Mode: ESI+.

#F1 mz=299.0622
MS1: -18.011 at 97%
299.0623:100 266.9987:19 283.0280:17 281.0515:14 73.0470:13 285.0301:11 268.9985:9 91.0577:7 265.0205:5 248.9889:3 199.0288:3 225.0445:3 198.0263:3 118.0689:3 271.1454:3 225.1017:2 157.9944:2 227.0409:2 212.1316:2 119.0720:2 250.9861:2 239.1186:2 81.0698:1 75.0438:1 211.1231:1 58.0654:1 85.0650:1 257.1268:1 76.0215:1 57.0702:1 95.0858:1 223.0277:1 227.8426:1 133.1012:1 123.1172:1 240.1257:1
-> Likely metal adduct ion. RT = 1.7 min Collision energy 40.

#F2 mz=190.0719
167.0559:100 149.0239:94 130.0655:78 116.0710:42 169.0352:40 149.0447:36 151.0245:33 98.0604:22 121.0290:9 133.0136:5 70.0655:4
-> Likely siloxane background ion. A better scan would help confirm this. The spectrum may be mixed. RT = 1.7 min Collision energy 40.

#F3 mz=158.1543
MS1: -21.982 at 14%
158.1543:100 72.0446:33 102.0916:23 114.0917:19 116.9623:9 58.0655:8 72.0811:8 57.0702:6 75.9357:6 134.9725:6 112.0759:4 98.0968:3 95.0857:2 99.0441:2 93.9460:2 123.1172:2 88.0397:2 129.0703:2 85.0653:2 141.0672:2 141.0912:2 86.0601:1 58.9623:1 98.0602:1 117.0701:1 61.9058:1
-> Ion C9H20NO+, likely [M+H]+ of C9H19NO; structure open. RT = 1.8 min Collision energy 40.
Annotated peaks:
158.1543: C9H20NO+ (precursor)
123.1172: C9H15+ loss of H2O + NH3
114.0917: C6H12NO+ loss of C3H8
102.0916: C5H12NO+ loss of C4H8
98.0968: C6H12N+ loss of C3H8O
95.0857: C7H11+ loss of C2H9NO
86.0601: C4H8NO+ loss of C5H12
85.0653: C5H9O+ loss of C4H11N
72.0811: C4H10N+ loss of C5H10O
72.0446: C3H6NO+ loss of C6H14
58.0655: C3H8N+ loss of C6H12O
57.0702: C4H9+ loss of C5H11NO

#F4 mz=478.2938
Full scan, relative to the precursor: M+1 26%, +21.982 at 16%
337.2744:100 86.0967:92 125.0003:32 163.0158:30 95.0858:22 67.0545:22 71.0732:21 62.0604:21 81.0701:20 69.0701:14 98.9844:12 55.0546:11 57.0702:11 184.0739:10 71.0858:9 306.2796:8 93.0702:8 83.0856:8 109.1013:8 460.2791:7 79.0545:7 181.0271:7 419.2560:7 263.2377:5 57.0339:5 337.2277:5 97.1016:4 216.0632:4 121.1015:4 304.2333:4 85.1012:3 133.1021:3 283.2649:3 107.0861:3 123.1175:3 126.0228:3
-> Ion formula probably C23H45NO7P+. Class: Glycerophospholipids. RT = 1.8 min Collision energy 40.
Annotated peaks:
419.2560: C21H40O6P+ loss of C2H5NO
337.2744: C21H37O3+ loss of C2H8NO4P
306.2796: C20H36NO+ loss of C3H9O6P
263.2377: C18H31O+
216.0632: C5H15NO6P+
184.0739: C5H15NO4P+
181.0271: C5H10O5P+
163.0158: C5H8O4P+
125.0003: C2H6O4P+
121.1015: C9H13+
109.1013: C8H13+
98.9844: H4O4P+
97.1016: C7H13+
95.0858: C7H11+
93.0702: C7H9+
86.0967: C5H12N+
83.0856: C6H11+
81.0701: C6H9+
79.0545: C6H7+
71.0858: C5H11+
69.0701: C5H9+
67.0545: C5H7+
62.0604: C2H8NO+
57.0702: C4H9+
57.0339: C3H5O+
55.0546: C4H7+

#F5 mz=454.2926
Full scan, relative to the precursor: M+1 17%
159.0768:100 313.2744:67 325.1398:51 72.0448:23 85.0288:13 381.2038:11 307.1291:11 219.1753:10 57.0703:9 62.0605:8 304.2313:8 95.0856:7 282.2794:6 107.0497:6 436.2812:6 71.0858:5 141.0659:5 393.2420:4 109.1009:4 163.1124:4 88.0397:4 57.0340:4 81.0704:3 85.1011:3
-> Ion C23H40N3O6+, likely [M+NH4]+ of C23H36N2O6; structure open. Class: Carboxylic acids and derivatives. A better scan would help confirm this. RT = 1.8 min Collision energy 40.
Ranked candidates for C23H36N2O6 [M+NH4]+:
CC(C)(C)c1cc(CCC(=O)OCCNC(=O)C(=O)NCCO)cc(C(C)(C)C)c1O (in silico) 18%
something else 82%
Annotated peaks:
436.2812: C23H38N3O5+ loss of H2O
381.2038: C19H29N2O6+ loss of C4H11N
325.1398: C15H21N2O6+ loss of C8H19N
313.2744: C19H37O3+ loss of C4H3N3O3
282.2794: C18H36NO+ loss of C5H4N2O5
219.1753: C15H23O+
159.0768: C6H11N2O3+
141.0659: C6H9N2O2+
107.0497: C7H7O+
95.0856: C7H11+
85.0288: C4H5O2+
72.0448: C3H6NO+
71.0858: C5H11+
62.0605: C2H8NO+
57.0703: C4H9+

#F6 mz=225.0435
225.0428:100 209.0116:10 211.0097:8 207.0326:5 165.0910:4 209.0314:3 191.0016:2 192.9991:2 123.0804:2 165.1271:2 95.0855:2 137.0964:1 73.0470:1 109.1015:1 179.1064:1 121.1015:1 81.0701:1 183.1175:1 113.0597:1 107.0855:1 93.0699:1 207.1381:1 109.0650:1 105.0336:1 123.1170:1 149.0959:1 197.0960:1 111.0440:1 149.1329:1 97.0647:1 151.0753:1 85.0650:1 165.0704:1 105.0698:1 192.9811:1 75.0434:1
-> Neutral losses: H2O to 207.0326. By mass alone: 113.0597 C6H9O2+, 111.0440 C6H7O2+, 109.0650 C7H9O+, 105.0698 C8H9+, 97.0647 C6H9O+, 93.0699 C7H9+, 85.0650 C5H9O+, 81.0701 C6H9+. The spectrum may be mixed. RT = 1.8 min Collision energy 40.

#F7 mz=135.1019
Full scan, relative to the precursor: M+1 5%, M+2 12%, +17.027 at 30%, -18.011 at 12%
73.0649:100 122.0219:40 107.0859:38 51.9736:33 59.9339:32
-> Ion C6H15O3+, likely [M+H]+ of C6H14O3; structure open. RT = 1.8 min Collision energy 40.

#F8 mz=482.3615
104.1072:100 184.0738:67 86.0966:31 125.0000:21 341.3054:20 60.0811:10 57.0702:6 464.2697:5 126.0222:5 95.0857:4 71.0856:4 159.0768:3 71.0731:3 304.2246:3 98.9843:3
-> Ion C24H53NO6P+, likely [M+H]+ of C24H52NO6P; structure open. Class: Glycerophospholipids. The spectrum may be mixed. RT = 1.8 min Collision energy 40.
Annotated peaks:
341.3054: C21H41O3+ loss of C3H12NO3P
184.0738: C5H15NO4P+
125.0000: C2H6O4P+
104.1072: C5H14NO+
86.0966: C5H12N+
60.0811: C3H10N+
57.0702: C4H9+

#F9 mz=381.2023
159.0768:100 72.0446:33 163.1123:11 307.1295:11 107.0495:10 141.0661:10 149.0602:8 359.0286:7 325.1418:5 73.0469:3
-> Ion C19H29N2O6+, likely [M+H]+ of C19H28N2O6; structure open. RT = 1.8 min Collision energy 40.
Annotated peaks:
307.1295: C15H19N2O5+ loss of C4H10O
163.1123: C11H15O+
159.0768: C6H11N2O3+
149.0602: C9H9O2+
141.0661: C6H9N2O2+
107.0495: C7H7O+
72.0446: C3H6NO+

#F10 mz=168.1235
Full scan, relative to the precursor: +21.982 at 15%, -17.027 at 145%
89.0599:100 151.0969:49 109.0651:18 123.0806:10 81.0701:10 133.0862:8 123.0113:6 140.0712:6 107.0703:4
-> Likely Triethylene glycol, OCCOCCOCCO (C6H14O4, [M+NH4]+). Class: Organooxygen compounds. RT = 1.8 min Collision energy 40.
Ranked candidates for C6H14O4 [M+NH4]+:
Triethylene glycol, OCCOCCOCCO 78%
something else 22%
Annotated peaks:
151.0969: C6H15O4+ loss of NH3
133.0862: C6H13O3+ loss of H2O + NH3
89.0599: C4H9O2+ from *CCOCCO

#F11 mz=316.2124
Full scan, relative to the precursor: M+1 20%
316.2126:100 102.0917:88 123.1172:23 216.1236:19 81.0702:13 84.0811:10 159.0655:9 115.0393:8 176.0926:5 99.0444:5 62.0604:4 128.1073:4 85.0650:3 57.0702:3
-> [M+H]+ of C16H29NO5; a weak lead is COC(=O)CCC(=O)OCCN1C(C)(C)CC(O)CC1(C)C or something close to it. RT = 1.8 min Collision energy 40.
Ranked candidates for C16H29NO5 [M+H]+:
COC(=O)CCC(=O)OCCN1C(C)(C)CC(O)CC1(C)C 32%
C=C(CC(=O)OC)OOCCN1C(C)(C)CC(O)CC1(C)C 6%
COC(=O)CCC(=O)OCCN1C(C)(C)CCC(O)C1(C)C 5%
COC(=O)CCC(=O)OC1CC(C)(C)N(CCO)C(C)(C)C1 (in silico) 3%
something else 54%
Annotated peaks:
316.2126: C16H30NO5+ (precursor)
216.1236: C10H18NO4+ loss of C6H12O
176.0926: C7H14NO4+ loss of C9H16O
159.0655: C7H11O4+ loss of C9H19NO
128.1073: C7H14NO+ loss of C9H16O4
123.1172: C9H15+ loss of C7H15NO5
115.0393: C5H7O3+
102.0917: C5H12NO+
99.0444: C5H7O2+
84.0811: C5H10N+
81.0702: C6H9+
62.0604: C2H8NO+

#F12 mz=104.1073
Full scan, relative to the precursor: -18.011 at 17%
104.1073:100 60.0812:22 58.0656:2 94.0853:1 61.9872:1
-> Likely Choline, C[N+](C)(C)CCO (C5H14NO, [M]+). Class: Organonitrogen compounds. A better scan would help confirm this. RT = 1.8 min Collision energy 40.
Ranked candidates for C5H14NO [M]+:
Choline, C[N+](C)(C)CCO 87%
something else 13%
Annotated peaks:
104.1073: C5H14NO+ (precursor)
60.0812: C3H10N+ protonated trimethylamine
58.0656: C3H8N+ dimethyliminium

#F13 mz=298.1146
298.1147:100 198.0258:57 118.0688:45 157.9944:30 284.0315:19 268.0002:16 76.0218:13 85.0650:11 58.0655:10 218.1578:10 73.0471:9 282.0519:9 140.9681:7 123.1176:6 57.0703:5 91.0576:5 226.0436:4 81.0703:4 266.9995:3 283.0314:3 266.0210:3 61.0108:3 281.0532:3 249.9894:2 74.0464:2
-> Neutral losses: SO3 to 218.1578. By mass alone: 85.0650 C5H9O+, 81.0703 C6H9+, 58.0655 C3H8N+, 57.0703 C4H9+. RT = 1.8 min Collision energy 40.

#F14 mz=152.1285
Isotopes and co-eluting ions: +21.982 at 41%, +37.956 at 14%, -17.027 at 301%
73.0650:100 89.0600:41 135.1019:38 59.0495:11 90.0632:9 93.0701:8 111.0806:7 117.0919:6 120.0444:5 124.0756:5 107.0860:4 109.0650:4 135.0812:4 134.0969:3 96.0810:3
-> [M+NH4]+ of C6H14O3; a weak lead is 2-(2-Ethoxyethoxy)ethanol, CCOCCOCCO or something close to it. RT = 1.8 min Collision energy 40.
Ranked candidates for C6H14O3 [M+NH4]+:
2-(2-Ethoxyethoxy)ethanol, CCOCCOCCO 47%
something else 53%
Annotated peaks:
135.1019: C6H15O3+ loss of NH3
117.0919: C6H13O2+ loss of H2O + NH3
89.0600: C4H9O2+ loss of C2H9NO
73.0650: C4H9O+ loss of C2H9NO2
59.0495: C3H7O+ loss of C3H11NO2

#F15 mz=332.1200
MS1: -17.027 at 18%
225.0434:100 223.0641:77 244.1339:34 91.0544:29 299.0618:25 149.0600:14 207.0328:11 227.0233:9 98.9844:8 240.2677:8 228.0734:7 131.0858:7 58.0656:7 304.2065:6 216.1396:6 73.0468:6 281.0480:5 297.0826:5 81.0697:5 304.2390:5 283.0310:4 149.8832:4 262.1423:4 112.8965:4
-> Likely siloxane background ion. RT = 1.8 min Collision energy 40.

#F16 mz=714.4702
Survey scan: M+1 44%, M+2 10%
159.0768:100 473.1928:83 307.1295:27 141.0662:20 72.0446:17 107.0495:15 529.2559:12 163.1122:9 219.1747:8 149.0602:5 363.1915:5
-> Likely Antioxidant 697, CC(C)(C)c1cc(CCC(=O)OCCNC(=O)C(=O)NCCOC(=O)CCc2cc(C(C)(C)C)c(O)c(C(C)(C)C)c2)cc(C(C)(C)C)c1O (C40H60N2O8, [M+NH4]+). RT = 1.9 min Collision energy 40.
Ranked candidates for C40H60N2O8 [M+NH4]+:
Antioxidant 697, CC(C)(C)c1cc(CCC(=O)OCCNC(=O)C(=O)NCCOC(=O)CCc2cc(C(C)(C)C)c(O)c(C(C)(C)C)c2)cc(C(C)(C)C)c1O 87%
something else 13%
Annotated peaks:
529.2559: C28H37N2O8+ loss of C12H27N
473.1928: C24H29N2O8+
363.1915: C19H27N2O5+
307.1295: C15H19N2O5+
219.1747: C15H23O+ from *Cc1cc(C(C)(C)C)c(O)c(C(C)(C)C)c1
163.1122: C11H15O+
159.0768: C6H11N2O3+
149.0602: C9H9O2+
141.0662: C6H9N2O2+
107.0495: C7H7O+ hydroxybenzyl
72.0446: C3H6NO+

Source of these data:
Instrument: Thermo Q Exactive HF-X Orbitrap
Preparation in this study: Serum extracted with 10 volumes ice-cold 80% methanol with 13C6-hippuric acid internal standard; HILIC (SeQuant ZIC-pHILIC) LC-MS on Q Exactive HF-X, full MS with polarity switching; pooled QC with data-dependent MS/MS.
Run type: pooled QC
Method: positive ion data-dependent MS/MS
Run details: chromatography: HILIC; SeQuant ZIC- pHILIC (150 x 2.1mm,5um); material: Blood (serum)
Dataset: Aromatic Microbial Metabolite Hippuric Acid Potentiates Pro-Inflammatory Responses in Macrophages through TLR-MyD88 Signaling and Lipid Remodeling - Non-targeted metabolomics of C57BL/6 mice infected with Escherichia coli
